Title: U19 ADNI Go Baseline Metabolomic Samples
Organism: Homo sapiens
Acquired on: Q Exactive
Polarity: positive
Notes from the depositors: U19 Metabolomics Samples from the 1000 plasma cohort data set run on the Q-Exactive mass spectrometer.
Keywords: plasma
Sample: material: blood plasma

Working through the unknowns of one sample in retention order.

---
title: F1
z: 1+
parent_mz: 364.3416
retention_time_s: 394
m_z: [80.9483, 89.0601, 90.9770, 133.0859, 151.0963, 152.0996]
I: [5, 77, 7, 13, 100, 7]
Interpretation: [M+NH4]+ of C20H42O4; a weak lead is 2-[2-(2-tetradecoxyethoxy)ethoxy]ethanol, CCCCCCCCCCCCCCOCCOCCOCCO or something close to it. Likely class: Organooxygen compounds. Estimated probability 0.52.
Possible structures for C20H42O4 [M+NH4]+ (probability): 2-[2-(2-tetradecoxyethoxy)ethoxy]ethanol, CCCCCCCCCCCCCCOCCOCCOCCO: 52%; 2-[2-(2-tetradecan-2-yloxyethoxy)ethoxy]ethanol, CCCCCCCCCCCCC(C)OCCOCCOCCO: 5%; other: 43%

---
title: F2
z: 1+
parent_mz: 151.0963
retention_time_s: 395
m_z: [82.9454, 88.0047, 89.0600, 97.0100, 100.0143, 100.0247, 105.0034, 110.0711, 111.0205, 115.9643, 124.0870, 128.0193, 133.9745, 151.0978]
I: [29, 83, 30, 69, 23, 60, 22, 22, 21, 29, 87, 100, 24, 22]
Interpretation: Ion formula probably C6H15O4+. Much of the strong signal is not assigned to this ion.

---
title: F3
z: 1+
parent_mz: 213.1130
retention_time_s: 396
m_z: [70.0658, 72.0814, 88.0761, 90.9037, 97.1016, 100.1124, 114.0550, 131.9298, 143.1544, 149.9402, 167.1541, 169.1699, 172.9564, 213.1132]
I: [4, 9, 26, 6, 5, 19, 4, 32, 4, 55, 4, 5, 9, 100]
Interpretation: Likely inorganic or metal-containing ion. This scan alone may not settle the call. Estimated probability 0.78.

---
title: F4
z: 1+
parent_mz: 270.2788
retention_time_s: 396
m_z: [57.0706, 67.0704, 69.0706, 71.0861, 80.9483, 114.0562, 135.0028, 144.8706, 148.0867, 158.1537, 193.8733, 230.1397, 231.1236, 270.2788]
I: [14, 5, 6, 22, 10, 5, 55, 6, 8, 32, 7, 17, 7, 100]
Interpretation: The ion is C17H36NO+. This scan alone may not settle the call.

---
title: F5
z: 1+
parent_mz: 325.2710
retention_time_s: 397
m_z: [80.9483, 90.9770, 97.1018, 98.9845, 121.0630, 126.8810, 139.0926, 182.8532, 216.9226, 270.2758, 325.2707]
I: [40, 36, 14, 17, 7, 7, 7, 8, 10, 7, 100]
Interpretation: The ion is C18H38NaO3+. Another ion of the same compound would help confirm this.

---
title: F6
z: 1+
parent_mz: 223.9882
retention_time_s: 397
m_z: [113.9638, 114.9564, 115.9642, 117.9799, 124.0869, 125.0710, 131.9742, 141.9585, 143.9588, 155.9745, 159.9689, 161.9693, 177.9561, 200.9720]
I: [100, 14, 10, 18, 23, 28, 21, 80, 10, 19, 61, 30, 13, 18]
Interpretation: Likely inorganic or metal-containing ion. Estimated probability 0.80.

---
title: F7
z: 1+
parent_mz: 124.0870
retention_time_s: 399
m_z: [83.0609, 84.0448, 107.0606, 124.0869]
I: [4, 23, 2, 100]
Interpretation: Main product ions: 107.0606 C6H7N2+, 83.0609 C4H7N2+. Ion formula probably C6H10N3+.

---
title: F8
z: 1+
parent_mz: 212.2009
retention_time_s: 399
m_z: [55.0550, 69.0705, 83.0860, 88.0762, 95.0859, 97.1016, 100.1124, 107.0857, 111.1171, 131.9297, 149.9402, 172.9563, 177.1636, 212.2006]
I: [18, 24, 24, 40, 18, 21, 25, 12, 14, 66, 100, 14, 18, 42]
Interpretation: Peaks explained: 100.1124 C6H14N+, 88.0762 C4H10NO+, 83.0860 C6H11+. Ion formula probably C13H26NO+. Estimated probability 0.61.
Possible structures for C13H25NO [M+H]+ (probability): N-undec-10-enylacetamide, C=CCCCCCCCCCNC(C)=O: 21%; other: 79%

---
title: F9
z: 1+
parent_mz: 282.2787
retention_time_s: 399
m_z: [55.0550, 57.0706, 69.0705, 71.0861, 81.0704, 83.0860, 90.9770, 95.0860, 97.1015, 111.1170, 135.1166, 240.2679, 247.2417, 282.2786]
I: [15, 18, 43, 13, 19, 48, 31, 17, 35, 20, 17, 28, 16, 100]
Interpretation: C18H36NO+; most likely C18H35NO as [M+H]+. No structure assigned. Likely class: Fatty Acyls. Estimated probability 0.72.

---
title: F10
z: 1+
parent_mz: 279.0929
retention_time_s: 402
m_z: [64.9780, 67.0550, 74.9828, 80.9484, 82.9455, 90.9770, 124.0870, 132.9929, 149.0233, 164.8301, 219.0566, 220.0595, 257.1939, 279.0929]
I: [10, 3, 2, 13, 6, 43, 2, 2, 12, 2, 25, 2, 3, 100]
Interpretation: The ion is C18H16OP+. This scan alone may not settle the call. Much of the strong signal is not assigned to this ion.

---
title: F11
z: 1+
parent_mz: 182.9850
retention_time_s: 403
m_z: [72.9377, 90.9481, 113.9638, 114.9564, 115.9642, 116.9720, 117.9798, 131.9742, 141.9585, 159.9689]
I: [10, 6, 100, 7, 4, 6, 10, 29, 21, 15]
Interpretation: Likely inorganic or metal-containing ion. Estimated probability 0.80.

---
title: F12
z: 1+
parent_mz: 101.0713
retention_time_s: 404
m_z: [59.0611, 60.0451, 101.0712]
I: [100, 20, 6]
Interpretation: Peaks explained: 60.0451 C2H6NO+, 59.0611 C2H7N2+. C4H9N2O+; most likely C4H8N2O as [M+H]+. No structure assigned. Likely class: Carboxylic acids and derivatives. Estimated probability 0.82.
Possible structures for C4H8N2O [M+H]+ (probability): N-(1-aminoethylidene)acetamide, CC(=O)N=C(C)N: 20%; N-(methyliminomethyl)acetamide, CN=CNC(C)=O: 5%; other: 75%

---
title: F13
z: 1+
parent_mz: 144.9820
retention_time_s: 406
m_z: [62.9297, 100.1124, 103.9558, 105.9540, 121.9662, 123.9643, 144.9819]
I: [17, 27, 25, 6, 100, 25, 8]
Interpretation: Likely inorganic or metal-containing ion. Estimated probability 0.80.

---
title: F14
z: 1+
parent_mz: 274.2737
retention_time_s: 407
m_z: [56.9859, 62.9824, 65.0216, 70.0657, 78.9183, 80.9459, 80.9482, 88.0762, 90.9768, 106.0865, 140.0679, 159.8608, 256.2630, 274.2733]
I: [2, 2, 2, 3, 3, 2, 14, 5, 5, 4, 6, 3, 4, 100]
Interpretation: The ion is C16H36NO2+. This scan alone may not settle the call.

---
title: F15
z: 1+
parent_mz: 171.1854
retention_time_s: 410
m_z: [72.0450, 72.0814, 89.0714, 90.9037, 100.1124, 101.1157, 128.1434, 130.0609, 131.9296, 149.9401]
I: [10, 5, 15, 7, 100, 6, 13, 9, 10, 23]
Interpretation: Fragments: 128.1434 C8H18N+, 100.1124 C6H14N+, 72.0814 C4H10N+. C10H23N2+; most likely C10H22N2 as [M+H]+. No structure assigned. Estimated probability 0.89.

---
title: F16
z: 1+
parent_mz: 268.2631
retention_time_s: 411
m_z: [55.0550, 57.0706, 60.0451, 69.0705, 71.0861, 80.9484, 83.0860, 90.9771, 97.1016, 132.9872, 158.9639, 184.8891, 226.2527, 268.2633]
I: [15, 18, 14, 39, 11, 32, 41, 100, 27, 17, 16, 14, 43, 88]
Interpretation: Fragment formulas: 226.2527 C15H32N+, 97.1016 C7H13+, 83.0860 C6H11+, 69.0705 C5H9+. Ion formula probably C17H34NO+. Estimated probability 0.80.
Possible structures for C17H33NO [M+H]+ (probability): N-[(E)-pentadec-2-enyl]acetamide, CCCCCCCCCCCCC=CCNC(C)=O: 37%; other: 63%

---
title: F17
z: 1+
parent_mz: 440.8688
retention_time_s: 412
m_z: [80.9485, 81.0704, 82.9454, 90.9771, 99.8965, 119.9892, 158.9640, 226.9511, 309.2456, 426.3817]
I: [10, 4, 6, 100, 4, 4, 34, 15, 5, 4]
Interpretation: Likely inorganic or metal-containing ion. Estimated probability 0.80.

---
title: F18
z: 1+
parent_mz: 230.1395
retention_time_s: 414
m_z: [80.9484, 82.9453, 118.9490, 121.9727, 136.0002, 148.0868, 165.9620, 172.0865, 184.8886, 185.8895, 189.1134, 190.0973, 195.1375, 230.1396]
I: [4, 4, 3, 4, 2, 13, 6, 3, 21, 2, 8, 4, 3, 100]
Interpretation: The ion is C12H16N5+. This scan alone may not settle the call.

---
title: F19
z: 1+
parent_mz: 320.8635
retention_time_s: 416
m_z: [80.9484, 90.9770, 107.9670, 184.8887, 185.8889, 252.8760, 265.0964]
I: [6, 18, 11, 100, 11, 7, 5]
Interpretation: Likely inorganic or metal-containing ion. Estimated probability 0.80.

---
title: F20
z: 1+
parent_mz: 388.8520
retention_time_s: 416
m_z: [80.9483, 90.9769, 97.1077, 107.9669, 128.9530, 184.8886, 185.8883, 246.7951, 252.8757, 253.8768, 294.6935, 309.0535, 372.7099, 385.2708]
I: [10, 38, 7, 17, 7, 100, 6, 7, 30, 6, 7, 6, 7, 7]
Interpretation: Likely inorganic or metal-containing ion. Estimated probability 0.80.

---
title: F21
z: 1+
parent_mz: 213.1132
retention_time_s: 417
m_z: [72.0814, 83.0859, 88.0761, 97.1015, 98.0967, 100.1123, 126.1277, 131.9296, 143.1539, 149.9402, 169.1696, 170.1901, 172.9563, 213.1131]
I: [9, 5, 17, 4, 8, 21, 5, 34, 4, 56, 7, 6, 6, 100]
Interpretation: Likely inorganic or metal-containing ion. This scan alone may not settle the call. Estimated probability 0.78.

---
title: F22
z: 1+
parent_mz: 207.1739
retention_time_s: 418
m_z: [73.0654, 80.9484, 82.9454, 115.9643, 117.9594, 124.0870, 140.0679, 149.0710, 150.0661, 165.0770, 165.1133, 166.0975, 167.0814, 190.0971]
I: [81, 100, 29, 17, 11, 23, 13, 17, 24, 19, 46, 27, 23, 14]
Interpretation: Ion formula probably C14H23O+. The call may need more than this one scan. Much of the strong signal is not assigned to this ion.

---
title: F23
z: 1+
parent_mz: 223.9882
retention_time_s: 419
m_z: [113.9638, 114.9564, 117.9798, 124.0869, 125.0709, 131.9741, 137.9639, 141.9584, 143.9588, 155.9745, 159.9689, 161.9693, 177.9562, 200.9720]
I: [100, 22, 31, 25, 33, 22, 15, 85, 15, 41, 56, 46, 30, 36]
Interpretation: Likely inorganic or metal-containing ion. Estimated probability 0.80.

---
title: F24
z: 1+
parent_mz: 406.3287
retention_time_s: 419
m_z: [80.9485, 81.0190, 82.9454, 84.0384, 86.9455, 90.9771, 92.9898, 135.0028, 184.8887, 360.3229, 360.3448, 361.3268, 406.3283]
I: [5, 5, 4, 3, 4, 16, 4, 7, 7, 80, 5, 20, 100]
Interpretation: C23H45NNaO3+; most likely C23H45NO3 as [M+Na]+. No structure assigned. Another ion of the same compound would help confirm this. Estimated probability 0.89.

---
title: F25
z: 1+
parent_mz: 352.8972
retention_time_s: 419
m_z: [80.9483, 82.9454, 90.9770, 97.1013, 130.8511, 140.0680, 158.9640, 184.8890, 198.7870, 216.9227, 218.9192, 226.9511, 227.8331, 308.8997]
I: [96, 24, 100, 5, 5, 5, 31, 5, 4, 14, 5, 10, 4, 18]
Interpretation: Likely inorganic or metal-containing ion. Estimated probability 0.80.

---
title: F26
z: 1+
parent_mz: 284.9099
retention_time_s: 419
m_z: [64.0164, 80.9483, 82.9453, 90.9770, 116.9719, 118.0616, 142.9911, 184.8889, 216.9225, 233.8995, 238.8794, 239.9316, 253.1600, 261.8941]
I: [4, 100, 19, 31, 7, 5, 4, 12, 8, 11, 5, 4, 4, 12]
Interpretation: Likely inorganic or metal-containing ion. Estimated probability 0.80.

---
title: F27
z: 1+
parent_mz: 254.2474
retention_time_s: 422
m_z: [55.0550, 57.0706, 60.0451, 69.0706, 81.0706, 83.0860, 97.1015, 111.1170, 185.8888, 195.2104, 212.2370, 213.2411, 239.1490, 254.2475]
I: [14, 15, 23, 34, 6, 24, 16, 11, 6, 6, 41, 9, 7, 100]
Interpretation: Assigned ions: 212.2370 C14H30N+, 83.0860 C6H11+, 69.0706 C5H9+, 60.0451 C2H6NO+. C16H32NO+; most likely C16H31NO as [M+H]+. No structure assigned. Estimated probability 0.80.

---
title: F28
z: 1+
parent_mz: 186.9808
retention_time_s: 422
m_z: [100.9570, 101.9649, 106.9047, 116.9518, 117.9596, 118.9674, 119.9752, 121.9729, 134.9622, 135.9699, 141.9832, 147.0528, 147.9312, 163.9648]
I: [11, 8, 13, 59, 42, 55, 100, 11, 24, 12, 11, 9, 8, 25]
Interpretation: Likely inorganic or metal-containing ion. Estimated probability 0.80.

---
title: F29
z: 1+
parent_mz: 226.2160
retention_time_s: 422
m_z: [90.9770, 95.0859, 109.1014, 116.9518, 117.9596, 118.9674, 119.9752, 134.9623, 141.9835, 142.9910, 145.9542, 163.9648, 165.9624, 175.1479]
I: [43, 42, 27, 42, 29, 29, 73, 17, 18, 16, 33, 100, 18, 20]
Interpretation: The ion is C14H28NO+. This scan alone may not settle the call. Much of the strong signal is not assigned to this ion.
